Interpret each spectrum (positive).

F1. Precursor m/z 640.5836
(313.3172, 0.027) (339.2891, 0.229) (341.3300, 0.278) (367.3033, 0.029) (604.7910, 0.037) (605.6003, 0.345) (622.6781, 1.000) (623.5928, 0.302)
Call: Tentative composition C39H78NO5+. Some main peaks are unassigned, so the spectrum may be mixed. RT 63.6 min.

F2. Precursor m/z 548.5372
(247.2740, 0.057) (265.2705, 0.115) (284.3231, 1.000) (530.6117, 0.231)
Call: Composition C36H70NO2+; not identified further. This scan alone may not settle the call. Some main peaks are unassigned, so the spectrum may be mixed. RT 64.6 min.

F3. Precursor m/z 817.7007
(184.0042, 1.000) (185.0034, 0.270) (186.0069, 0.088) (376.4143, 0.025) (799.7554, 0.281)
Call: Tentative composition C47H96N2O6P+. The selected precursor is its M+2 isotope peak. RT 63.6 min.

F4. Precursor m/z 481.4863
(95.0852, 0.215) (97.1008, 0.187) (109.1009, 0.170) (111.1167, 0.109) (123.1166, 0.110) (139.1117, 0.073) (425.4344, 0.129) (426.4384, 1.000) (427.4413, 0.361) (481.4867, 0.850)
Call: Fragments with one fitting formula: 139.1117 C9H15O+, 123.1166 C9H15+, 111.1167 C8H15+, 109.1009 C8H13+, 97.1008 C7H13+, 95.0852 C7H11+. RT 63.9 min.

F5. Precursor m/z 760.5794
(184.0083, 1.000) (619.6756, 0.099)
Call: Tentative composition C42H83NO8P+. RT 64.3 min.

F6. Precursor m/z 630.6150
(252.2684, 0.124)(C17H34N+) (264.2684, 1.000)(C18H34N+) (282.2788, 0.201)(C18H36NO+) (612.6074, 0.022) (630.6171, 0.023)(precursor)
Call: Tentatively the lipid Cer 42:2;O2 (C42H81NO3, [M+H-H2O]+). Confidence 0.67. RT 63.9 min.

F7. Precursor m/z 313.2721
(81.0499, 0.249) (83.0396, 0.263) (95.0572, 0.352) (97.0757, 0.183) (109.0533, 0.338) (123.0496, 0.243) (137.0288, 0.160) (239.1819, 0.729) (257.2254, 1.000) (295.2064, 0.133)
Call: Tentative composition C19H37O3+. Some main peaks are unassigned, so the spectrum may be mixed. RT 63.5 min.

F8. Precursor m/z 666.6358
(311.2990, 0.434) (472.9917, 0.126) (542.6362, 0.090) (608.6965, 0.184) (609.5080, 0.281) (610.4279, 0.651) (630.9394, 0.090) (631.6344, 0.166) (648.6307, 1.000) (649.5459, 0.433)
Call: Composition C42H84NO4+; not identified further. RT 64.8 min.

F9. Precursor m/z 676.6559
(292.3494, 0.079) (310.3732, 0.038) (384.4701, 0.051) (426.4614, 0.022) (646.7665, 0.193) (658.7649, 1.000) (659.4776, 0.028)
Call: Reads as inorganic or metal-containing ion. Confidence 0.80. RT 64.6 min.

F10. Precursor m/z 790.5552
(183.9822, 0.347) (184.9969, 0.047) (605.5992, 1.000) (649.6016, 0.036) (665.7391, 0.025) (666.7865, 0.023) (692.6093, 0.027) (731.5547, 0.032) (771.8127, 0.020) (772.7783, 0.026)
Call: Ion C42H81NO10P+, likely [M+H]+ of C42H80NO10P; structure open. Likely class: Glycerophospholipids. This scan alone may not settle the call. Confidence 0.87. RT 63.8 min.

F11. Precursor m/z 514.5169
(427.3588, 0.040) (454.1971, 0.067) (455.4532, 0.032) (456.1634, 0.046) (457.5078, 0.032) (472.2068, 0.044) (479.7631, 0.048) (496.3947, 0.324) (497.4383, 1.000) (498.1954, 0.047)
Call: Tentative composition C32H68NO3+. This scan alone may not settle the call. Some main peaks are unassigned, so the spectrum may be mixed. RT 63.9 min.

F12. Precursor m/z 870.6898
(183.9552, 1.000) (606.4993, 0.034) (685.6105, 0.094)(C45H81O4+ loss of C5H16NO4P) (769.6169, 0.060) (810.6786, 0.059) (811.6118, 0.125) (812.6382, 0.035) (827.6121, 0.111) (851.8403, 0.058) (852.8028, 0.174)
Call: Tentative composition C50H97NO8P+. Confidence 0.56. RT 64.7 min.

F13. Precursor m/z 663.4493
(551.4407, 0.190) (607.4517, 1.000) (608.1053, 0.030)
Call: Composition C42H64O4P+; not identified further. This scan alone may not settle the call. Some main peaks are unassigned, so the spectrum may be mixed. RT 64.4 min.

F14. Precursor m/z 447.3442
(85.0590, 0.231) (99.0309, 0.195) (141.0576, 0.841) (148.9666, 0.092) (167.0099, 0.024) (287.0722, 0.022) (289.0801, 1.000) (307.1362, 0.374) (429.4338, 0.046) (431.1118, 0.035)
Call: Tentative composition C28H47O4+. This scan alone may not settle the call. Some main peaks are unassigned, so the spectrum may be mixed. RT 64.7 min.

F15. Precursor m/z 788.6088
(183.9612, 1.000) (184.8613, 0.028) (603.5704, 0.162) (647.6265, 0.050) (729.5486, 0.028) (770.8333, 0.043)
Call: Tentative composition C44H87NO8P+. This scan alone may not settle the call. Some main peaks are unassigned, so the spectrum may be mixed. RT 64.4 min.

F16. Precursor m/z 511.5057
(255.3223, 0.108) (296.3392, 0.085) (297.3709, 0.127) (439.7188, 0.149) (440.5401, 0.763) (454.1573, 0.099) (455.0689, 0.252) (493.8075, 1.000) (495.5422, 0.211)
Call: Reads as inorganic or metal-containing ion. Confidence 0.65. RT 65.0 min.

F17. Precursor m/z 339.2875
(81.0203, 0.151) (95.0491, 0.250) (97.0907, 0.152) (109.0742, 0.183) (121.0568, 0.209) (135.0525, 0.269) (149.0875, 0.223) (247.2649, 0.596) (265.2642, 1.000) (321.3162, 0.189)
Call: Composition C21H39O3+; not identified further. This scan alone may not settle the call. Some main peaks are unassigned, so the spectrum may be mixed. RT 63.7 min.

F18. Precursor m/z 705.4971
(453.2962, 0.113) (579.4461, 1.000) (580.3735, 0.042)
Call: Tentative composition C45H70O4P+. This scan alone may not settle the call. RT 64.9 min.

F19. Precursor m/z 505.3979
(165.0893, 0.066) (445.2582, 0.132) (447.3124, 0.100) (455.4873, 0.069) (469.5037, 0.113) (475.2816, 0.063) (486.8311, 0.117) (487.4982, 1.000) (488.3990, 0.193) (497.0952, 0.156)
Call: Tentative composition C30H53N2O4+. This scan alone may not settle the call. RT 64.9 min.

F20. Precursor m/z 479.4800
(95.0852, 0.120)(C7H11+) (97.1009, 0.098)(C7H13+) (109.1010, 0.096)(C8H13+) (111.1166, 0.067)(C8H15+) (123.1167, 0.061)(C9H15+) (137.1324, 0.041)(C10H17+) (149.1324, 0.039)(C11H17+) (425.4348, 0.535)(C28H57O2+ loss of C4H6) (426.4388, 0.100) (479.4816, 1.000)(precursor)
Call: Tentative composition C32H63O2+. Confidence 0.58. RT 63.9 min.

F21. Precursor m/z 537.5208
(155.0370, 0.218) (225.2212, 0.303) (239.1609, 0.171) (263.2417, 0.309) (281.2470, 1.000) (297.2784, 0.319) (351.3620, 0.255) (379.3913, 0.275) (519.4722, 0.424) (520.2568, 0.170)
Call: Tentative composition C35H69O3+. RT 63.4 min.

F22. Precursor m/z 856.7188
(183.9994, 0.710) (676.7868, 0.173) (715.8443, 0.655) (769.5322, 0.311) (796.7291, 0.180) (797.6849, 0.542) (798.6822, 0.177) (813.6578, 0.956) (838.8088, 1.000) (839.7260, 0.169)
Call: Tentative composition C50H98NO9+. This scan alone may not settle the call. Some main peaks are unassigned, so the spectrum may be mixed. RT 64.5 min.

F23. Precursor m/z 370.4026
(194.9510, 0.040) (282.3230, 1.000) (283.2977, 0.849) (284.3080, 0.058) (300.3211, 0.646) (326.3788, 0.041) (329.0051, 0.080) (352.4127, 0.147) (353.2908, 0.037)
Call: Composition C24H52NO+; not identified further. This scan alone may not settle the call. Some main peaks are unassigned, so the spectrum may be mixed. RT 64.0 min.

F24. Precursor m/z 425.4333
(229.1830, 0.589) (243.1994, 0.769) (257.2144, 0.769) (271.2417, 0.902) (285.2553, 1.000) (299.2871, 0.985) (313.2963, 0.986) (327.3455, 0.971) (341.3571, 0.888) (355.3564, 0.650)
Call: Tentative composition C28H57O2+. Some main peaks are unassigned, so the spectrum may be mixed. RT 63.9 min.

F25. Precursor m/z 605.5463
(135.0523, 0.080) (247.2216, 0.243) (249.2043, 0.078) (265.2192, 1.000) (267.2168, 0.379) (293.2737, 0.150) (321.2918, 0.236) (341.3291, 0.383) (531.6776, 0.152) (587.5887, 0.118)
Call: Composition C39H73O4+; not identified further. This scan alone may not settle the call. RT 63.6 min.

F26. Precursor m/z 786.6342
(184.0732, 0.316)(C5H15NO4P+) (294.3155, 0.069)(C20H40N+) (313.2735, 0.139)(C19H37O3+) (321.3152, 0.041)(C22H41O+) (339.2894, 0.132)(C21H39O3+) (367.3204, 0.176)(C23H43O3+) (392.2924, 0.162)(C20H43NO4P+) (395.3515, 1.000)(C25H47O3+) (396.3548, 0.049) (423.3830, 0.129)(C27H51O3+)
Call: Tentatively the lipid PE O-40:2 (C45H88NO7P, [M+H]+). Confidence 0.55. RT 65.0 min.

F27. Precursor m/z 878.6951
(184.0285, 1.000)(C8H9O3P+•) (592.5742, 0.050) (695.7411, 0.037) (736.8585, 0.039) (737.7838, 0.582) (796.7421, 0.030) (818.7429, 0.044) (819.7108, 0.117) (860.8107, 0.042)
Call: Tentative composition C52H97NO7P+. This ion alone may not settle the call. Confidence 0.55. RT 64.1 min.

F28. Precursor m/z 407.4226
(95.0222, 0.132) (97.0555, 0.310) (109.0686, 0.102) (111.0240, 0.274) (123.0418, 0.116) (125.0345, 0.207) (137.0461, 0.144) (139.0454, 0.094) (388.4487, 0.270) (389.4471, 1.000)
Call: Composition C28H55O+; not identified further. This scan alone may not settle the call. Some main peaks are unassigned, so the spectrum may be mixed. RT 63.9 min.

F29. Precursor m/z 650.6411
(95.0852, 0.024) (266.2841, 0.150)(C18H36N+) (268.2997, 0.239)(C18H38N+) (284.2945, 0.318)(C18H38NO+) (302.3051, 0.071)(C18H40NO2+) (366.3725, 0.028) (614.6229, 0.065)(C42H80NO+ loss of 2 H2O) (632.6328, 1.000)(C42H82NO2+ loss of H2O) (633.6390, 0.053) (650.6430, 0.024)(precursor)
Call: Tentatively the lipid Cer 42:1;O2 (C42H83NO3, [M+H]+). Confidence 0.67. RT 64.5 min.

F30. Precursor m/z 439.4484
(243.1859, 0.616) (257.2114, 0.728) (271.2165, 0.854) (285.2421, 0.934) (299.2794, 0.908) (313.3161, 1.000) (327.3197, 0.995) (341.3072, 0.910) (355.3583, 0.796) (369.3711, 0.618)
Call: Tentative composition C29H59O2+. This scan alone may not settle the call. Some main peaks are unassigned, so the spectrum may be mixed. RT 65.0 min.

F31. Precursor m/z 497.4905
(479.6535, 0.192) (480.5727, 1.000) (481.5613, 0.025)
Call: Tentative composition C32H65O3+. This scan alone may not settle the call. Some main peaks are unassigned, so the spectrum may be mixed. RT 63.9 min.

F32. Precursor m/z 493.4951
(95.0852, 0.109)(C7H11+) (97.1008, 0.087)(C7H13+) (109.1009, 0.090)(C8H13+) (111.1166, 0.059)(C8H15+) (123.1166, 0.059)(C9H15+) (139.1117, 0.036)(C9H15O+) (149.1323, 0.037)(C11H17+) (439.4506, 0.472)(C29H59O2+ loss of C4H6) (440.4544, 0.061) (493.4976, 1.000)(precursor)
Call: Tentative composition C33H65O2+. This scan alone may not settle the call. Confidence 0.69. RT 65.0 min.

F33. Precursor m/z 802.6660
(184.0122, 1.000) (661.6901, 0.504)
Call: Tentative composition C46H93NO7P+. This scan alone may not settle the call. Confidence 0.66. RT 64.6 min.

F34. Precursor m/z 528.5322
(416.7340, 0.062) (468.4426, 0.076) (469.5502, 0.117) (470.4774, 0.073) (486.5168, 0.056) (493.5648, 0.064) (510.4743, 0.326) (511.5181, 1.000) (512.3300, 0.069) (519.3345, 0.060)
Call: Tentative composition C33H70NO3+. This scan alone may not settle the call. Some main peaks are unassigned, so the spectrum may be mixed. RT 65.0 min.

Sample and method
Organism or sample type: Homo sapiens
Acquired on: LTQ Orbitrap Velos
Material: Calu-3 2B4 cells
Method: lipidomics, positive mode
Treatment: MERS-CoV expressing RFP infection
Time: 7 hours
Data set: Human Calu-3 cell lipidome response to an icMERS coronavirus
